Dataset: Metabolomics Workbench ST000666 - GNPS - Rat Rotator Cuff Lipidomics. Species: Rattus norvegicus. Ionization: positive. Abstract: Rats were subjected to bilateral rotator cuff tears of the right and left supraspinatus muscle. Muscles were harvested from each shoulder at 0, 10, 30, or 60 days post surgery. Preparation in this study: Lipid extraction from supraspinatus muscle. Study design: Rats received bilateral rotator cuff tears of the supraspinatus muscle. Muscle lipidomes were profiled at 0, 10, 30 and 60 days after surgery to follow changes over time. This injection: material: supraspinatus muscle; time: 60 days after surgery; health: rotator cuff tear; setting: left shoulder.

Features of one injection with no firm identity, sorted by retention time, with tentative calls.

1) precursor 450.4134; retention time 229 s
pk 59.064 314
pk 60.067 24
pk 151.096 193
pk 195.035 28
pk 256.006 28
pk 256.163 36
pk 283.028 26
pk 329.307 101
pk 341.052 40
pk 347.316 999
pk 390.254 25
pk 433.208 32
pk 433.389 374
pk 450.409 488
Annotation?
Ion formula probably C25H56NO5+.
Assigned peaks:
- 433.389 C25H53O5+
- 347.316 C20H43O4+
- 151.096 C6H15O4+

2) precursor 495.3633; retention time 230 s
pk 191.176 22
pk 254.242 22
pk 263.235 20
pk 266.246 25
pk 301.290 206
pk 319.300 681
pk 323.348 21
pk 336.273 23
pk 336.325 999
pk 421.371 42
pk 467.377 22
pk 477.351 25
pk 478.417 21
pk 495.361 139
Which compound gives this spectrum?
Ranked ion formulas (unconfirmed): C28H51N2O3S+ 0.08. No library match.

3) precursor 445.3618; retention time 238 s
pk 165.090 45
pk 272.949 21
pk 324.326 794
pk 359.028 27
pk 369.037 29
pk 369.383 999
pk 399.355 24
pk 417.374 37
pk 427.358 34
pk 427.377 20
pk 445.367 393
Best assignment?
Ranked ion formulas (unconfirmed): C24H49N2O5+ 0.77. Top candidate: [M+H]+ of C24H48N2O5. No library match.

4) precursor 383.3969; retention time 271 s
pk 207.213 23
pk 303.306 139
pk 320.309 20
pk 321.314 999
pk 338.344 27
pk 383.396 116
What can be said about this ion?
Ion formula probably C24H51N2O+. This scan alone may not settle the call. Much of the strong signal is not assigned to this ion.

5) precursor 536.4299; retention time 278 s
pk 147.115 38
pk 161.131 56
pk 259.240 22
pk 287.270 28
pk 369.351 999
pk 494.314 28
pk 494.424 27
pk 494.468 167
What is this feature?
Ion formula probably C32H58NO5+. Class: Steroids and steroid derivatives.
Assigned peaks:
- 369.351 C27H45+

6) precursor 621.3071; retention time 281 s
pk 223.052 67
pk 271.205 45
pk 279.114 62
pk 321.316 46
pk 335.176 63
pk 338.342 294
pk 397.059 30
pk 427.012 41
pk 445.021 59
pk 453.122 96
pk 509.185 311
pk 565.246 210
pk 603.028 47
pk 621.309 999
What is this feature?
Ion C33H51O7P2+, likely [M+H]+ of C33H50O7P2; structure open.
Assigned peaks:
- 621.309 C33H51O7P2+ (precursor)
- 565.246 C29H43O7P2+
- 509.185 C25H35O7P2+
- 453.122 C21H27O7P2+
- 397.059 C17H19O7P2+
- 321.316 C22H41O+
- 279.114 C15H20O3P+
- 271.205 C19H27O+
- 223.052 C11H12O3P+
Possible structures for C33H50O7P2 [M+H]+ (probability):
- CC(C)(C)c1ccc(OP2OCC3(CO2)COP(=O)(Oc2ccc(C(C)(C)C)cc2C(C)(C)C)OC3)c(C(C)(C)C)c1 0.30
- CC(C)(C)c1ccc(OP2(=O)OCC3(CO2)COP(=O)(c2ccc(C(C)(C)C)cc2C(C)(C)C)OC3)c(C(C)(C)C)c1 (in silico) 0.04
- something else 0.66

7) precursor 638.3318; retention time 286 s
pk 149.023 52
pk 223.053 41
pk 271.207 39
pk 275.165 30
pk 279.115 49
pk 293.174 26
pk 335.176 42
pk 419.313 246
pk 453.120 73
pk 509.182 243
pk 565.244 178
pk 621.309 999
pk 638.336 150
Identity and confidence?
Ion formula probably C33H54NO7P2+.
Assigned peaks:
- 638.336 C33H54NO7P2+ (precursor)
- 621.309 C33H51O7P2+
- 509.182 C25H35O7P2+
- 453.120 C21H27O7P2+
- 419.313 C26H43O4+
- 279.115 C15H20O3P+
- 149.023 C8H5O3+
Possible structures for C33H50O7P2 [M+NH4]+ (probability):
- CC(C)(C)c1ccc(OP2OCC3(CO2)COP(=O)(Oc2ccc(C(C)(C)C)cc2C(C)(C)C)OC3)c(C(C)(C)C)c1 0.39
- something else 0.61

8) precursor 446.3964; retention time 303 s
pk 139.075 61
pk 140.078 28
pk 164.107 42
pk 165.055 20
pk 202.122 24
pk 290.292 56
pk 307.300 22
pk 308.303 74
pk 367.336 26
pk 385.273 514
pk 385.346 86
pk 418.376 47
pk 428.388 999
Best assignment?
Ion formula probably C29H52NO2+. This scan alone may not settle the call.
Assigned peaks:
- 428.388 C29H50NO+
- 385.346 C27H45O+
- 164.107 C10H14NO+
- 139.075 C8H11O2+

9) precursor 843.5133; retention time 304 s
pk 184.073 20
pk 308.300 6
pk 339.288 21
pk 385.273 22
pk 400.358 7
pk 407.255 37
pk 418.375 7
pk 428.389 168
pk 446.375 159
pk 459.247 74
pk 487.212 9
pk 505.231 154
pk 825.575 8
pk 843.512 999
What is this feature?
Ion formula probably C46H77NaO10P+.
Assigned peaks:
- 843.512 C46H77NaO10P+ (precursor)
- 505.231 C25H39NaO7P+
- 487.212 C23H36O9P+
- 184.073 C9H12O4+•

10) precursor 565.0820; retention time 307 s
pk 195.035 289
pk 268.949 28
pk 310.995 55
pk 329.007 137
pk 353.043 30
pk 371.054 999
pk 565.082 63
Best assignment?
Ranked ion formulas (unconfirmed): C16H27N2O16P2+ 0.16. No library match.

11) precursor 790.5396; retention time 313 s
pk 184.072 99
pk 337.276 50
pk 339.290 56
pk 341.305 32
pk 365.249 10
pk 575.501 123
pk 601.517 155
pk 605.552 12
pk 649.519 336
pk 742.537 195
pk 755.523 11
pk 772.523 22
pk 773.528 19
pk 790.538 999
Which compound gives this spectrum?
Ion formula probably C45H77NO8P+. Class: Glycerophospholipids.
Assigned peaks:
- 790.538 C45H77NO8P+ (precursor)
- 772.523 C45H75NO7P+
- 649.519 C43H69O4+
- 601.517 C39H69O4+
- 575.501 C37H67O4+
- 341.305 C21H41O3+
- 339.290 C21H39O3+
- 337.276 C21H37O3+
- 184.072 C5H15NO4P+

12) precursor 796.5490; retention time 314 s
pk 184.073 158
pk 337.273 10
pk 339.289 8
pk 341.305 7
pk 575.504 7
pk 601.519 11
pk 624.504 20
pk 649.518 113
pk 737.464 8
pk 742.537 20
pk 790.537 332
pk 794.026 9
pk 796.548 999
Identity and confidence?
Ion formula probably C44H79NO9P+. This scan alone may not settle the call.

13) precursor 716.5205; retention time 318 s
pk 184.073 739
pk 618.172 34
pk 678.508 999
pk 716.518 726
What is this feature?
Ion formula probably C39H75NO8P+. Class: Glycerophospholipids.
Assigned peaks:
- 716.518 C39H75NO8P+ (precursor)
- 678.508 C36H73NO8P+
- 184.073 C5H15NO4P+

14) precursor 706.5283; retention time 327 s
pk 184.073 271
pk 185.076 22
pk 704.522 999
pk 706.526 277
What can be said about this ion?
Probably PC 30:1, C38H74NO8P, as [M+H]+. What was isolated is the M+2 isotope of that ion.

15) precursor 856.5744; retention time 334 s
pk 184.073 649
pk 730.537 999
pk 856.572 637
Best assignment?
Ion formula probably C50H81NO8P+. What was isolated is the M+2 isotope of that ion.

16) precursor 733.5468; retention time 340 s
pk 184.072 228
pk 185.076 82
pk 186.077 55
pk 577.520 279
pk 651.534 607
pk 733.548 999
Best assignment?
Ranked ion formulas (unconfirmed): C39H78N2O8P+ 0.19. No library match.

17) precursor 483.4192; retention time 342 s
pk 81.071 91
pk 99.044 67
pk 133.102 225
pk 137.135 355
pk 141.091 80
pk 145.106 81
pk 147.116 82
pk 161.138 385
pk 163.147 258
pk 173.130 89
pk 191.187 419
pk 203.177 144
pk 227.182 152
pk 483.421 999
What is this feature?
Ion formula probably C33H55O2+.

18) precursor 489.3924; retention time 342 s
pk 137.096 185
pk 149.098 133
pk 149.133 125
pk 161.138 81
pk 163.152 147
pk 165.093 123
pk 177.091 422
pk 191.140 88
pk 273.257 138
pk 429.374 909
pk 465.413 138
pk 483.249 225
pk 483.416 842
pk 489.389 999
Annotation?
Precursor loses C2H4O2 to 429.374. Small ions: 149.133 C11H17+. Formula: undetermined. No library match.

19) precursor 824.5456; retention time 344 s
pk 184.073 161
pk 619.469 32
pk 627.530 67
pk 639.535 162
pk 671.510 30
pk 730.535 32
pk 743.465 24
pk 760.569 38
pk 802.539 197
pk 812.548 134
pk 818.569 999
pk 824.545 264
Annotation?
Ion formula probably C45H79NO10P+. This scan alone may not settle the call. Much of the strong signal is not assigned to this ion.

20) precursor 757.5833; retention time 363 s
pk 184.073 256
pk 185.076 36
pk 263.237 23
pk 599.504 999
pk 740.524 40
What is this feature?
Ion formula probably C42H82N2O7P+.
Assigned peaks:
- 184.073 C5H15NO4P+

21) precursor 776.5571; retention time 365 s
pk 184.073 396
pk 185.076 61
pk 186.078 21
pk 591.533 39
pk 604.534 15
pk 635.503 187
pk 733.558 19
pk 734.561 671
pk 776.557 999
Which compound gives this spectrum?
Ion formula probably C45H79NO7P+.
Assigned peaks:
- 776.557 C45H79NO7P+ (precursor)
- 734.561 C44H79O6P+•
- 591.533 C38H71O4+
- 184.073 C5H15NO4P+

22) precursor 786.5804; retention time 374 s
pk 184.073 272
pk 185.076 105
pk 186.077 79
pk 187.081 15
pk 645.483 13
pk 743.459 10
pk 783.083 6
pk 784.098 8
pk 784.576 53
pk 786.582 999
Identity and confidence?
Ion formula probably C45H82NNaO6P+. This ion alone may not settle the call.

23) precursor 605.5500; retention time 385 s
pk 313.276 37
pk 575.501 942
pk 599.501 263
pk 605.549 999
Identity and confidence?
Ranked ion formulas (unconfirmed): C39H73O4+ 0.56. Top candidate: [M+H]+ of C39H72O4. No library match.

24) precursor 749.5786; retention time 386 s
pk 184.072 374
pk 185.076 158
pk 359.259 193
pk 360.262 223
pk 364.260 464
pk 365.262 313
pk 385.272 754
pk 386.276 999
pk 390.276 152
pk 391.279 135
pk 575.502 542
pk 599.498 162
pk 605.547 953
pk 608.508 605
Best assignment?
Ranked ion formulas (unconfirmed): C40H82N2O8P+ 0.21. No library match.

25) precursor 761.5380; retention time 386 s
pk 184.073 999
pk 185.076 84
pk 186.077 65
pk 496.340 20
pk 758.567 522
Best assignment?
Ion formula probably C40H78N2O9P+.
Assigned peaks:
- 184.073 C5H15NO4P+

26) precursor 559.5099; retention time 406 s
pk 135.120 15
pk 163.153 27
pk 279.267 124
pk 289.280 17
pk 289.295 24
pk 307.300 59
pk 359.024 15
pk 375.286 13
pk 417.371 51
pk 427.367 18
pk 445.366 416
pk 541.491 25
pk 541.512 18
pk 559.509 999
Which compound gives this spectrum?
Ranked ion formulas (unconfirmed): C37H67O3+ 0.33. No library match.

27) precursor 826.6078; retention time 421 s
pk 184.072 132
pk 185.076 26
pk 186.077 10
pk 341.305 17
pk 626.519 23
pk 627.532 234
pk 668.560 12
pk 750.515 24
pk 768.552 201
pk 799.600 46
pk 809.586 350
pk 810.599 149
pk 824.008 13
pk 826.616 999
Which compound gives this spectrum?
Precursor loses NH3 to 809.586, HCN to 799.600. Formula: undetermined. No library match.

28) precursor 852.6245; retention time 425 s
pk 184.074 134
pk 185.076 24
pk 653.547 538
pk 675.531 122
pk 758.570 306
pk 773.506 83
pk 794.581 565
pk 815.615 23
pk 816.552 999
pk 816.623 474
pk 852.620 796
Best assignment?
Ion formula probably C48H88N2O8P+. What was isolated is the M+1 isotope of that ion.

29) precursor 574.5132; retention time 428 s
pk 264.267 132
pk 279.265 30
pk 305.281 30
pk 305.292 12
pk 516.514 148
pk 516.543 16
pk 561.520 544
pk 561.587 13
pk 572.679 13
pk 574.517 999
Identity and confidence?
Ion formula C35H69NNaO3+; adduct and structure open. This scan alone may not settle the call.
